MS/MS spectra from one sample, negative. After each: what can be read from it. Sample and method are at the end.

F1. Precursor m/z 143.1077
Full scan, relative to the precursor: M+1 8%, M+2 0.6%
m/z 59.0135 -- 100 <C2H3O2- (C6H12 lost)>, 143.1073 -- 52 <C8H15O2- (precursor)>
Likely formula C8H16O2 ([M-H]-, ion C8H15O2-). This scan alone may not settle the call. Observed at 4.0 min. Collision energy 35.
Possible structures for C8H16O2 [M-H]- (probability): Hexyl acetate, CCCCCCOC(C)=O, p=22%; something else, p=78%

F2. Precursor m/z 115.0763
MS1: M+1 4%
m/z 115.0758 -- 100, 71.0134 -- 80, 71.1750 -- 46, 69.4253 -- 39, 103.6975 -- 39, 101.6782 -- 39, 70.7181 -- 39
Ion formula C6H11O2-; adduct and structure open. This scan alone may not settle the call. Much of the strong signal is not assigned to this ion. Observed at 3.9 min. Collision energy 35.

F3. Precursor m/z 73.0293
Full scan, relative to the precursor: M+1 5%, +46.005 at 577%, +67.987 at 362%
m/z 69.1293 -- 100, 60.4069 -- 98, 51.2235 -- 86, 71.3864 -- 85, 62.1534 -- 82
Ion formula C3H5O2-; adduct and structure open. Possibly formed in the source. Much of the strong signal is not assigned to this ion. Observed at 3.9 min. Collision energy 35.

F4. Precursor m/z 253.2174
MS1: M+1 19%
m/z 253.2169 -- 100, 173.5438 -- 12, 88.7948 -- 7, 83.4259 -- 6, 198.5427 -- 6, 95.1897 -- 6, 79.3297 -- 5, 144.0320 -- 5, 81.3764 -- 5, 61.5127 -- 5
Tentative composition C16H29O2-. This scan alone may not settle the call. Observed at 4.0 min. Collision energy 35.

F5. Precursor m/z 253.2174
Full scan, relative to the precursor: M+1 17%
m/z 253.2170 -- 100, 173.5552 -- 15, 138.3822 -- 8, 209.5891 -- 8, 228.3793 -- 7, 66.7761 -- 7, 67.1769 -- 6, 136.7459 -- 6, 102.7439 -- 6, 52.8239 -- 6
Tentative composition C16H29O2-. This scan alone may not settle the call. Observed at 3.9 min. Collision energy 35.

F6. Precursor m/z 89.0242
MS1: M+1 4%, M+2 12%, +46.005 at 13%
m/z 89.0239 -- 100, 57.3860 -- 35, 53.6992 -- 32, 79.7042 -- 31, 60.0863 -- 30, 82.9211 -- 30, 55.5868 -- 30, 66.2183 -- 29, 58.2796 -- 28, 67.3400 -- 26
Ion formula C3H5O3-; adduct and structure open. Possibly formed in the source. Much of the strong signal is not assigned to this ion. Observed at 3.9 min. Collision energy 35.

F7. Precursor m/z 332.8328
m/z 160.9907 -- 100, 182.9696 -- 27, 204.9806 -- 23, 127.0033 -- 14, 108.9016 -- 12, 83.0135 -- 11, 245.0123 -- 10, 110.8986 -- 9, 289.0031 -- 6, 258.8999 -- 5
Reads as inorganic or metal-containing ion. The spectrum may be mixed. Observed at 4.0 min. Collision energy 35.

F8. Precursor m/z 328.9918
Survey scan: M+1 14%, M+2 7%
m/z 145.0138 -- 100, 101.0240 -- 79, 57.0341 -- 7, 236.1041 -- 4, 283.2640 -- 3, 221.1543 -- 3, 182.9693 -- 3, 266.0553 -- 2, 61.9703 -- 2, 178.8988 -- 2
Ranked ion formulas (unconfirmed): C8H10O12P- (68% of fragment height). The first would be C8H11O12P as [M-H]-. If C8H10O12P-: peaks explained: 145.0138 C5H5O5-, 101.0240 C4H5O3-, 57.0341 C3H5O-. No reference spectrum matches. Observed at 4.0 min. Collision energy 35.

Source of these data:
Species: Vibrio cholerae
Mass spectrometer: Thermo Fusion Orbitrap
Sample metadata: material: bacterial cells; method: hilic neg; genotype: wild type; strain: N16961 background; sample source: Bacterial origin
Title: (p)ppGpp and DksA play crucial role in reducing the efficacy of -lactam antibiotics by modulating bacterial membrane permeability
